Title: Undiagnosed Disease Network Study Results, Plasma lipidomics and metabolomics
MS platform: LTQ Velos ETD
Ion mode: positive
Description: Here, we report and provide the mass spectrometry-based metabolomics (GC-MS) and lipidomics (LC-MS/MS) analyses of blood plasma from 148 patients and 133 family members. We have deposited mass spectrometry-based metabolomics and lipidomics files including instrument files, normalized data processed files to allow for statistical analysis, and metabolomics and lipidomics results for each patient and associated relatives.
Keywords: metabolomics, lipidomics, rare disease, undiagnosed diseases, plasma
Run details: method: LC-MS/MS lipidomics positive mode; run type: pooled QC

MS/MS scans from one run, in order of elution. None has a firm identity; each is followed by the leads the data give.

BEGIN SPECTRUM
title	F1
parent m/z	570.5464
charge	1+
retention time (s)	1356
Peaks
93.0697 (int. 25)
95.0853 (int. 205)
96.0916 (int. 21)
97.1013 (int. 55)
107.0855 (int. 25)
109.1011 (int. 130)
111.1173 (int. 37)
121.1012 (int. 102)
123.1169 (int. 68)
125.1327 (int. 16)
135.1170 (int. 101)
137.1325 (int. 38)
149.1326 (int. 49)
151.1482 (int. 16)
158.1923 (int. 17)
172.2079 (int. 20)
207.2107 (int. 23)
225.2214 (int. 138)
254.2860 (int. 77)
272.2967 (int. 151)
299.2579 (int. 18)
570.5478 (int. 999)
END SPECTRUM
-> Ion formula probably C35H72NO4+. A better scan would help confirm this.
Fragment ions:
  570.5478 C35H72NO4+ precursor
  299.2579 C18H35O3+
  225.2214 C15H29O+
  207.2107 C15H27+
  151.1482 C11H19+
  149.1326 C11H17+
  137.1325 C10H17+
  135.1170 C10H15+
  125.1327 C9H17+
  123.1169 C9H15+
  121.1012 C9H13+
  111.1173 C8H15+
  109.1011 C8H13+
  107.0855 C8H11+
  97.1013 C7H13+
  95.0853 C7H11+
  93.0697 C7H9+

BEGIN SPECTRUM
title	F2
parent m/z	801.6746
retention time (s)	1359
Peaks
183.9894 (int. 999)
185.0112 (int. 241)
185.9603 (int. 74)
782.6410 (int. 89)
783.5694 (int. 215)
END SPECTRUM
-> Ion formula probably C46H92N2O6P+. What was isolated is the M+2 isotope of that ion.

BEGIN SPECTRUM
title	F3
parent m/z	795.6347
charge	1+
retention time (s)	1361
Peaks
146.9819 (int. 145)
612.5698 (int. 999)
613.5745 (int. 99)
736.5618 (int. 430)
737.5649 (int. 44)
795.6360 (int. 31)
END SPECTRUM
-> Likely formula C44H89N2O6P ([M+Na]+, ion C44H89N2NaO6P+).
Fragment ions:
  795.6360 C44H89N2NaO6P+ precursor
  736.5618 C41H80NNaO6P+ (loss of C3H9N)
  146.9819 C2H5NaO4P+

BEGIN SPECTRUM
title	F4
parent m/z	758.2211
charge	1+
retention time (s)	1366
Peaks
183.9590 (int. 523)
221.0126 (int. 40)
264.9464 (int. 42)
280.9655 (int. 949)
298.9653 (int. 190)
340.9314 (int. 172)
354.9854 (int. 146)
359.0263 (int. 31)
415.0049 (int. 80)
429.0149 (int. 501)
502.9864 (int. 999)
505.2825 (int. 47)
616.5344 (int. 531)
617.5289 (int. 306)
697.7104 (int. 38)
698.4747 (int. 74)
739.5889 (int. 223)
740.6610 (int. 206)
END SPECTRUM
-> Reads as siloxane background ion. A better scan would help confirm this.

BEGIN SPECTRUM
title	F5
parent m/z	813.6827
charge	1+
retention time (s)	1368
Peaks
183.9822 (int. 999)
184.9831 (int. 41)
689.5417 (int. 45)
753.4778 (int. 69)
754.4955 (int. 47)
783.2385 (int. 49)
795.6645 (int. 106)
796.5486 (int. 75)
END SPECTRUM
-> The ion is C47H94N2O6P+. A better scan would help confirm this. Much of the strong signal is not assigned to this ion.

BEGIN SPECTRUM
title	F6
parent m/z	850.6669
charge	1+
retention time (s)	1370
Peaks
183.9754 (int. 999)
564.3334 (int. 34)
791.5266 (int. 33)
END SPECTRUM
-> Ion formula probably C50H93NO7P+. A better scan would help confirm this.

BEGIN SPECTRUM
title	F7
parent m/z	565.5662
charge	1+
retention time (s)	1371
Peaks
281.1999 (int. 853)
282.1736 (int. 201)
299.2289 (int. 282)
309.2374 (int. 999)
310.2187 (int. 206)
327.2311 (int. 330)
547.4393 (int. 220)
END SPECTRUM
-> The ion is C36H73N2O2+. A better scan would help confirm this. Much of the strong signal is not assigned to this ion.

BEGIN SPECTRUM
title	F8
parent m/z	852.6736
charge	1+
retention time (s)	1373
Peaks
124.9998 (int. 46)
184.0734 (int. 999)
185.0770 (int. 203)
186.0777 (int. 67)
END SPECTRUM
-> Probably PC O-42:5, C50H92NO7P, as [M+H]+. What was isolated is the M+2 isotope of that ion.

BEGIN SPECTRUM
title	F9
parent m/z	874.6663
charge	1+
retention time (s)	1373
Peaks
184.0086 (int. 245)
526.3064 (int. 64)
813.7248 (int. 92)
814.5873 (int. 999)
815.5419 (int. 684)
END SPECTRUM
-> Ion formula probably C52H93NO7P+. A better scan would help confirm this.
Fragment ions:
  814.5873 C49H83O7P+•

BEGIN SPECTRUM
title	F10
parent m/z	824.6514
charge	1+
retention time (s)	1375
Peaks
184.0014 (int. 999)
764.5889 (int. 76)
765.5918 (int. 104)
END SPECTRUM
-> Likely formula C48H90NO7P ([M+H]+, ion C48H91NO7P+). A better scan would help confirm this.
Fragment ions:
  184.0014 C3H7NO6P+

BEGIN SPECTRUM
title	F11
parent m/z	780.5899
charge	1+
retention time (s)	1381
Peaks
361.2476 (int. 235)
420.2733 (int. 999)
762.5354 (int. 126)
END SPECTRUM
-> Ion formula probably C45H83NO7P+. A better scan would help confirm this.

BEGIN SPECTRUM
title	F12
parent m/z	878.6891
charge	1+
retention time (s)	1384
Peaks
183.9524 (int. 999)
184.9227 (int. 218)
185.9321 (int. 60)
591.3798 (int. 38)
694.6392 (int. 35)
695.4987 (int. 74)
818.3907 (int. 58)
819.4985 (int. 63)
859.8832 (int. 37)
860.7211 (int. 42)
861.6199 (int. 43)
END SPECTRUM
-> Ion formula probably C52H95NO7P+. What was isolated is the M+2 isotope of that ion.

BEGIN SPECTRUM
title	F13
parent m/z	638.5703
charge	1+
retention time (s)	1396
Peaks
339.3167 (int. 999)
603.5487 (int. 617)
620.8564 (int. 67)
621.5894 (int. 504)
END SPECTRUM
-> Ion formula probably C39H76NO5+. A better scan would help confirm this. Much of the strong signal is not assigned to this ion.

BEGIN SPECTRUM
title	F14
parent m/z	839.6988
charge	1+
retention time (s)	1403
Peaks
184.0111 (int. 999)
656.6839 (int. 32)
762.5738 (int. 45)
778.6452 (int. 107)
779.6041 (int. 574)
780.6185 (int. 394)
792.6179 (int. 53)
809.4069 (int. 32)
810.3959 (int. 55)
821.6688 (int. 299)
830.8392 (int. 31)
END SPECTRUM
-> Ion formula probably C49H96N2O6P+. A better scan would help confirm this.

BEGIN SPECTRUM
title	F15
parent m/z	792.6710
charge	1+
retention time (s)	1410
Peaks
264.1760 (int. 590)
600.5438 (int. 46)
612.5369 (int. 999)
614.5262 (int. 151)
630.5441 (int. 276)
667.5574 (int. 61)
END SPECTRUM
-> The ion is C48H90NO7+. A better scan would help confirm this.

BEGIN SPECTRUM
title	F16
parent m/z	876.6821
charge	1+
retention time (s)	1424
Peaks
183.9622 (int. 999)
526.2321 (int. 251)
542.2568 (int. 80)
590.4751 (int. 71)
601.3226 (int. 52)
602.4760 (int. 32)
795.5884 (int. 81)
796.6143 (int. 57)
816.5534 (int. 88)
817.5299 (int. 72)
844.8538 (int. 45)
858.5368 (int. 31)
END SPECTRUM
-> Ion formula probably C52H95NO7P+. A better scan would help confirm this.

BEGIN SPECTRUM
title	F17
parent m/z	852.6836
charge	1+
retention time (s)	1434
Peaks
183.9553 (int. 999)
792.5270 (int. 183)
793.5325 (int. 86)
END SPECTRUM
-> Ion formula probably C50H95NO7P+. A better scan would help confirm this.

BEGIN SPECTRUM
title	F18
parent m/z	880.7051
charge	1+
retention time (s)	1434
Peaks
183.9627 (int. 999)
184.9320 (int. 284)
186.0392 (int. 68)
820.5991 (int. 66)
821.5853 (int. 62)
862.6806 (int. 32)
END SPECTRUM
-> Ion formula probably C52H97NO7P+. What was isolated is the M+2 isotope of that ion.

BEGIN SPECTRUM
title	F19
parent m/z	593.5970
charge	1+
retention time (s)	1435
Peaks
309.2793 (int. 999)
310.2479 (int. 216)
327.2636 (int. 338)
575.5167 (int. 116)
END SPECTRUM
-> Ion formula probably C38H77N2O2+.
Fragment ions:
  309.2793 C20H37O2+
Chance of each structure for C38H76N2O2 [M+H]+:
  0.33 CCCCCCCCCCCCCCCCCC(=O)NCCNC(=O)CCCCCCCCCCCCCCCCC
  0.67 not listed

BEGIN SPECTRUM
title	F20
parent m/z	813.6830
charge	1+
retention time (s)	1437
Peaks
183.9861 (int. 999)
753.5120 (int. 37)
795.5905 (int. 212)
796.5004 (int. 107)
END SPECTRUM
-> Ion formula probably C47H94N2O6P+. A better scan would help confirm this.

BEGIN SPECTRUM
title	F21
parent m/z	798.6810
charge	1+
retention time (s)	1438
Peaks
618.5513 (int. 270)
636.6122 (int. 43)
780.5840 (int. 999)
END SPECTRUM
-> The ion is C47H92NO8+. A better scan would help confirm this.

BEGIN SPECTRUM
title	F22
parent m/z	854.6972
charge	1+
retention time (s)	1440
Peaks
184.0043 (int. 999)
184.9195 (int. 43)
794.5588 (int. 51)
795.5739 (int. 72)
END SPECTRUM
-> Ion formula probably C50H97NO7P+. A better scan would help confirm this.
